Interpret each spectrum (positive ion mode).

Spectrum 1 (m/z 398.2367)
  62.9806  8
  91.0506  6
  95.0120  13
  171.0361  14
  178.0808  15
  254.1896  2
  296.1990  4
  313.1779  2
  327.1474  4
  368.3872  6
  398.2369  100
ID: Best ion formula, uncertain: C21H33N3NaO3+. This ion alone may not settle the call. RT 6.0 min.

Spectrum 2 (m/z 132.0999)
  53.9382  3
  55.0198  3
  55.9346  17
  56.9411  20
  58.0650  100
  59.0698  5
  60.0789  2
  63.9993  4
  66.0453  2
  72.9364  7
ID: Likely formula C6H13NO2 ([M+H]+, ion C6H14NO2+). RT 6.4 min.
Fragment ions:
- m/z 58.0650 C3H8N+ loss of C3H6O2

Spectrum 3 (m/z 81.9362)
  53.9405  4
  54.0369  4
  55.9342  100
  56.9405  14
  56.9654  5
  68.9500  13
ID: Reads as inorganic or metal-containing ion. RT 6.3 min.

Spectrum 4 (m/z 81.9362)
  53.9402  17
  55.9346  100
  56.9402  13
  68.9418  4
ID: Reads as inorganic or metal-containing ion. RT 6.3 min.

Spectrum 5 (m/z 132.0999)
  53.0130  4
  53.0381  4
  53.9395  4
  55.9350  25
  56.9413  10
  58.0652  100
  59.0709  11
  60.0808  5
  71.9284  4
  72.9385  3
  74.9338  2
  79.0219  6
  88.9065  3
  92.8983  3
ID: Likely formula C6H13NO2 ([M+H]+, ion C6H14NO2+). RT 6.3 min.
Fragment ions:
- m/z 60.0808 C3H10N+ loss of C3H4O2
- m/z 58.0652 C3H8N+ loss of C3H6O2

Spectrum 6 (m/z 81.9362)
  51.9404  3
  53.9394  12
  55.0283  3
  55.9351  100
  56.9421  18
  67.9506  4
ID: Reads as inorganic or metal-containing ion. RT 6.4 min.

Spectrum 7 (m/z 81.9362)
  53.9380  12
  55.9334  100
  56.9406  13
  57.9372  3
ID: Reads as inorganic or metal-containing ion. RT 6.3 min.

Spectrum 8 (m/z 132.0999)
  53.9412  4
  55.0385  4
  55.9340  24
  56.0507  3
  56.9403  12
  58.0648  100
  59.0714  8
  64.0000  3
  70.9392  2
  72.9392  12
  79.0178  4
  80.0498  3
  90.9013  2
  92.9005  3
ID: Likely formula C6H13NO2 ([M+H]+, ion C6H14NO2+). RT 6.3 min.
Fragment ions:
- m/z 58.0648 C3H8N+ loss of C3H6O2

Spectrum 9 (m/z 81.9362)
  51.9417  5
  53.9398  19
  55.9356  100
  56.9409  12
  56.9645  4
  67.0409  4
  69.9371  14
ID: Reads as inorganic or metal-containing ion. RT 6.3 min.

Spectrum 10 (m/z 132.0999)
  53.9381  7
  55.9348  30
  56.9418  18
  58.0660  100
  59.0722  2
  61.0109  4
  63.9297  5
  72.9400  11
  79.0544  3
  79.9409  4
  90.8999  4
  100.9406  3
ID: Likely formula C6H13NO2 ([M+H]+, ion C6H14NO2+). RT 6.3 min.
Fragment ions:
- m/z 58.0660 C3H8N+ loss of C3H6O2

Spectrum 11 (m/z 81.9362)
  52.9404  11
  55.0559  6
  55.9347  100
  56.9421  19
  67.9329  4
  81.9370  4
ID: Reads as inorganic or metal-containing ion. RT 6.3 min.

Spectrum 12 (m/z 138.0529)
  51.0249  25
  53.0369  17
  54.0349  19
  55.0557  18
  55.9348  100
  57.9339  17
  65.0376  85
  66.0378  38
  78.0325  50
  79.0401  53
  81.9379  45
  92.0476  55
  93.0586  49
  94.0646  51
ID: Precursor loses CH2O2 to 92.0476, C2H4O2 to 78.0325. Fragments with one fitting formula: 54.0349 C3H4N+. No confident formula. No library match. RT 6.1 min.

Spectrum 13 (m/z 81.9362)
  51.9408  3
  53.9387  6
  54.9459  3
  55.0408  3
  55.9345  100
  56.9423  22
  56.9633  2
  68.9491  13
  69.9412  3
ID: Reads as inorganic or metal-containing ion. RT 6.3 min.

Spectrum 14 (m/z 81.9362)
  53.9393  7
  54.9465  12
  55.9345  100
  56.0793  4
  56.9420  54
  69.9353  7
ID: Reads as inorganic or metal-containing ion. RT 6.2 min.

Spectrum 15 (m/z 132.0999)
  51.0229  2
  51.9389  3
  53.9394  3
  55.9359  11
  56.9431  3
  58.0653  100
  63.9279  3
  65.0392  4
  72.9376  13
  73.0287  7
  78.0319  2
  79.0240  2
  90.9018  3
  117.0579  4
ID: Likely formula C6H13NO2 ([M+H]+, ion C6H14NO2+). RT 6.1 min.
Fragment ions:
- m/z 73.0287 C3H5O2+ loss of C3H9N
- m/z 65.0392 C5H5+ loss of CH9NO2
- m/z 58.0653 C3H8N+ loss of C3H6O2

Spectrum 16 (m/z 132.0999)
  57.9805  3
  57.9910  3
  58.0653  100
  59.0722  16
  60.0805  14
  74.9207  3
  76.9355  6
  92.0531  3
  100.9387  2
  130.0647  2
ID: [M+H]+ of C6H13NO2; probably Beta-alanine betaine, C[N+](C)(C)CCC(=O)[O-] or a near isomer. RT 6.1 min.
Ranked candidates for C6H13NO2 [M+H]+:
- Beta-alanine betaine, C[N+](C)(C)CCC(=O)[O-]: 0.73
- other: 0.27
Fragment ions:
- m/z 60.0805 C3H10N+ protonated trimethylamine
- m/z 58.0653 C3H8N+ dimethyliminium

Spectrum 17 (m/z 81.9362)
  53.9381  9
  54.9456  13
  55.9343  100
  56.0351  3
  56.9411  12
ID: Reads as inorganic or metal-containing ion. RT 6.2 min.

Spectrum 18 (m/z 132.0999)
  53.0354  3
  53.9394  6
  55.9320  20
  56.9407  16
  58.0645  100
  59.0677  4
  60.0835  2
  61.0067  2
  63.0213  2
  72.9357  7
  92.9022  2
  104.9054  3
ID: Likely formula C6H13NO2 ([M+H]+, ion C6H14NO2+). RT 6.2 min.
Fragment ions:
- m/z 58.0645 C3H8N+ loss of C3H6O2

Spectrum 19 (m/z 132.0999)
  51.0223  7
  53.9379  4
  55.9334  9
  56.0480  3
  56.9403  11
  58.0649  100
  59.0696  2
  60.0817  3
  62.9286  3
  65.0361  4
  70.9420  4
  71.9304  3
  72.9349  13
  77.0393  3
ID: Likely formula C6H13NO2 ([M+H]+, ion C6H14NO2+). Likely class: Carboxylic acids and derivatives. RT 6.1 min.
Fragment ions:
- m/z 58.0649 C3H8N+ loss of C3H6O2
- m/z 51.0223 C4H3+ loss of C2H11NO2

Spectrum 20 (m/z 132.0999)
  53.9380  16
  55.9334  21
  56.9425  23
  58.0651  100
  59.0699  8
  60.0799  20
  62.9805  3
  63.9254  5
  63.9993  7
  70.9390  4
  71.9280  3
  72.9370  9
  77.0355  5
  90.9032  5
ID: Likely formula C6H13NO2 ([M+H]+, ion C6H14NO2+). RT 6.3 min.
Fragment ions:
- m/z 60.0799 C3H10N+ loss of C3H4O2
- m/z 58.0651 C3H8N+ loss of C3H6O2

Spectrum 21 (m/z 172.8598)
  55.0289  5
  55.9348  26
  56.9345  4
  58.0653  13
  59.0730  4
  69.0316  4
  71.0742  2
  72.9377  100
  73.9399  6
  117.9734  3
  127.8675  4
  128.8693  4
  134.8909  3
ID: Reads as inorganic or metal-containing ion. RT 6.1 min.

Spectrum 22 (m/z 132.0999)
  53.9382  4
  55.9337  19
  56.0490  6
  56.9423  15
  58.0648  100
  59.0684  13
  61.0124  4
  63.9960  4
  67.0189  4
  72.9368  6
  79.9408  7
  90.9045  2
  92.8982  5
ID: Likely formula C6H13NO2 ([M+H]+, ion C6H14NO2+). Likely class: Carboxylic acids and derivatives. RT 6.1 min.
Fragment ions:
- m/z 58.0648 C3H8N+ loss of C3H6O2
- m/z 56.0490 C3H6N+ loss of C3H8O2

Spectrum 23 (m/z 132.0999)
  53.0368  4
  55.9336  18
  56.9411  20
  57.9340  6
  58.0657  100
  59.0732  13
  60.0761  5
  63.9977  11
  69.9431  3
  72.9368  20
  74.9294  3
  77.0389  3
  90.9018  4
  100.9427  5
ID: Likely formula C6H13NO2 ([M+H]+, ion C6H14NO2+). RT 6.2 min.
Fragment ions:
- m/z 58.0657 C3H8N+ loss of C3H6O2

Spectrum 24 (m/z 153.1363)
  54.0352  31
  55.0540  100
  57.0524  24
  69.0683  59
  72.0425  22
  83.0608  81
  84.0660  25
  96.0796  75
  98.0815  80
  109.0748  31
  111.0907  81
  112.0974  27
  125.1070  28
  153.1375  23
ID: Precursor loses C3H6 to 111.0907. No confident formula. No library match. RT 5.9 min.

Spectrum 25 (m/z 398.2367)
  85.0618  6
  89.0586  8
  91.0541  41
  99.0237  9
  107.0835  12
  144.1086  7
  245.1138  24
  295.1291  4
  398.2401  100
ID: Fragments with one fitting formula: 91.0541 C7H7+, 89.0586 C4H9O2+. Often a marker: 91.0541 (benzyl or tropylium), 89.0586 (polyethylene glycol unit); isomers are possible. No confident formula. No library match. RT 6.0 min.

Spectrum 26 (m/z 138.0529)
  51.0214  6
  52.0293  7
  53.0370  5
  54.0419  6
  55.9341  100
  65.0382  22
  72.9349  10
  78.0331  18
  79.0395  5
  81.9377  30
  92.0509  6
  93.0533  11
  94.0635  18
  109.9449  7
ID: Precursor loses CO2 to 94.0635, C2H4O2 to 78.0331. Fragments with one fitting formula: 93.0533 C3H9O3+. No confident formula. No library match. RT 6.1 min.

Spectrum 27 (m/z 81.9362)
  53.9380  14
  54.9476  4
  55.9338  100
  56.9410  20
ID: Reads as inorganic or metal-containing ion. RT 6.1 min.

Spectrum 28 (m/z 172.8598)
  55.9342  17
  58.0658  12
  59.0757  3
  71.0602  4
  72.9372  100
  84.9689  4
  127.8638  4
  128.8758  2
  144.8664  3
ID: Reads as inorganic or metal-containing ion. RT 6.1 min.

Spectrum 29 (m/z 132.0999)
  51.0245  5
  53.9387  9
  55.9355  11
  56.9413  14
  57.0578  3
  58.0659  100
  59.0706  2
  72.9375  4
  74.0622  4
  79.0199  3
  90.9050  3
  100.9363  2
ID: Likely formula C6H13NO2 ([M+H]+, ion C6H14NO2+). RT 6.2 min.
Fragment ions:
- m/z 58.0659 C3H8N+ loss of C3H6O2

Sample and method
Study organism: Marine sponges, algae and tunicates
Study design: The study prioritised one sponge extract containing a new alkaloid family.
Sample: method: UPLC-QTOF MS/MS, Agilent 6545; extract: n-BuOH partition of EtOH extract; material: marine sponge n-BuOH extract
Dataset: Marine Specimens Lab
